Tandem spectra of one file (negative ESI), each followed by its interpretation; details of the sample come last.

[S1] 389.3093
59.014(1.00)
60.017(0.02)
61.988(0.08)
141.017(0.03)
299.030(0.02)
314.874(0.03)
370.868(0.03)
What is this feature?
Tentative formulas, best first: C22H45O3S- (33% of fragment height). Small ions: 59.014 C2H3O2-. Retention 162 s. Energy setting: 30.

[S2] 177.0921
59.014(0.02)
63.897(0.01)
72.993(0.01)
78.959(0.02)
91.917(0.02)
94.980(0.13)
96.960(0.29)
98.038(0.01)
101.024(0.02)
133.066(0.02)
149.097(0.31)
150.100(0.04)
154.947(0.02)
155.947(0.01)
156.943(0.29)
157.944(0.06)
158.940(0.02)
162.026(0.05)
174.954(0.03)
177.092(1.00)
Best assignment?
Likely formula C11H14O2 ([M-H]-, ion C11H13O2-). Retention 161 s. Energy setting: 30.

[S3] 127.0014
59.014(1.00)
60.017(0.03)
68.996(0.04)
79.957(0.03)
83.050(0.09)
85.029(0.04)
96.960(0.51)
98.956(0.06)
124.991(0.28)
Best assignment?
Small ions: 59.014 C2H3O2-. Retention 156 s. Energy setting: 30.

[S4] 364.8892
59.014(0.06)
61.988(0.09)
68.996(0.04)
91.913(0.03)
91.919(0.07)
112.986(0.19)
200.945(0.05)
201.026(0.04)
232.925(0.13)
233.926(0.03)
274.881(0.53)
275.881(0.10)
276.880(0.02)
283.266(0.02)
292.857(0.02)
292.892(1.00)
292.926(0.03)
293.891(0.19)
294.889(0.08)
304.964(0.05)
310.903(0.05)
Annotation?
Likely inorganic or metal-containing ion. Confidence 0.80. Retention 157 s. Energy setting: 30.

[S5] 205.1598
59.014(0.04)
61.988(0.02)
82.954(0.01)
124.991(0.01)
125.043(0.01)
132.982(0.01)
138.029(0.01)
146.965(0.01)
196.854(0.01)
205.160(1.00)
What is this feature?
Tentative composition C14H21O-. A better scan would help confirm this. Retention 163 s. Energy setting: 30.

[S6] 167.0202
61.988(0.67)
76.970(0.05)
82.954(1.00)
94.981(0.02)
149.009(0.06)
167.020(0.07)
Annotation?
Probably not a sample metabolite as such: magnesium adduct ion, MgC3H10NO3Cl-. Confidence 0.72. Retention 158 s. Energy setting: 30.

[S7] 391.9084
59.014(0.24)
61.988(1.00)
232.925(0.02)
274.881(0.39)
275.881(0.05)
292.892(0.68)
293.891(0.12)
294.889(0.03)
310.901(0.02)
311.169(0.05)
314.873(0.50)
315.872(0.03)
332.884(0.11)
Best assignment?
Likely inorganic or metal-containing ion. Confidence 0.80. Retention 165 s. Energy setting: 30.

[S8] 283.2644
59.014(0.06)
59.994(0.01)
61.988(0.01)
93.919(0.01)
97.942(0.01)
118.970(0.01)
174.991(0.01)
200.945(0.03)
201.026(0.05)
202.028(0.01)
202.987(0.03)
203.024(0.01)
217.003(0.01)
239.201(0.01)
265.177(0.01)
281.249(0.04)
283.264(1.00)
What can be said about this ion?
The ion is C18H35O2-. Retention 157 s. Energy setting: 30.

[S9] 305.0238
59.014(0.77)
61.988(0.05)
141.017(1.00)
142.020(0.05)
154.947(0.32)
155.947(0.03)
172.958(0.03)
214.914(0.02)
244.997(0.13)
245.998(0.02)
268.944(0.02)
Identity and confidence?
Probably not a sample metabolite as such: salt cluster ion, C8H12O8Na3-. Confidence 0.97. Retention 159 s. Energy setting: 30.

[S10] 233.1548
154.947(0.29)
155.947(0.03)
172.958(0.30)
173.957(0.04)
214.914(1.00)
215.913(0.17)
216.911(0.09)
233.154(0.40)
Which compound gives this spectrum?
Likely inorganic or metal-containing ion. Confidence 0.80. The spectrum may be mixed. Retention 162 s. Energy setting: 30.

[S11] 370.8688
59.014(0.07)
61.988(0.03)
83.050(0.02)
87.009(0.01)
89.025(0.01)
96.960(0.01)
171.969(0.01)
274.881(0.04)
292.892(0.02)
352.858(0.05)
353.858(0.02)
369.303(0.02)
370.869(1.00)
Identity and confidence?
Probably not a sample metabolite as such: salt cluster ion, C2H4N2O10Cl2Na2K-. Confidence 0.87. Retention 162 s. Energy setting: 30.

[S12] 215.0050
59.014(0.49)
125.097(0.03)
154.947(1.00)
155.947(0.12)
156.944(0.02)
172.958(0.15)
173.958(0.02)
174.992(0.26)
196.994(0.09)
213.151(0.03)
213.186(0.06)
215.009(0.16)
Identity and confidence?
Tentative formulas, best first: C7H8N2O2PS- (52% of fragment height). Neutral losses: C3H6 to 172.958. Retention 156 s. Energy setting: 30.

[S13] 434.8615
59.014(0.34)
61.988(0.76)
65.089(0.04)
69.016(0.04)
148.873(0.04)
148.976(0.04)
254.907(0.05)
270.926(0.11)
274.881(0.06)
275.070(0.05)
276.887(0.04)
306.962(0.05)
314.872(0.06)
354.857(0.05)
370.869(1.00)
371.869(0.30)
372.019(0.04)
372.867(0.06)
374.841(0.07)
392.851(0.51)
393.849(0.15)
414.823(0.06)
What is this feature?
Likely inorganic or metal-containing ion. Confidence 0.80. Retention 165 s. Energy setting: 30.

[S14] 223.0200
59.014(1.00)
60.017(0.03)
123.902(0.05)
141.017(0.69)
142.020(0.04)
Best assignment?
Probably not a sample metabolite as such: salt cluster ion, C6H9O6Na2-. Confidence 0.97. Retention 158 s. Energy setting: 30.

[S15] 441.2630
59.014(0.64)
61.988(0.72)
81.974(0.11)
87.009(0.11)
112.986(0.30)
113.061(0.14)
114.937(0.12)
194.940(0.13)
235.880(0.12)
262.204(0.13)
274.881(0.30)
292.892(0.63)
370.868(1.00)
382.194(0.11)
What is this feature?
Small ions: 113.061 C6H9O2-, 87.009 C3H3O3-, 59.014 C2H3O2-. Retention 160 s. Energy setting: 30.

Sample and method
Instrument: Thermo Q Exactive Orbitrap
Run type: blank
Project: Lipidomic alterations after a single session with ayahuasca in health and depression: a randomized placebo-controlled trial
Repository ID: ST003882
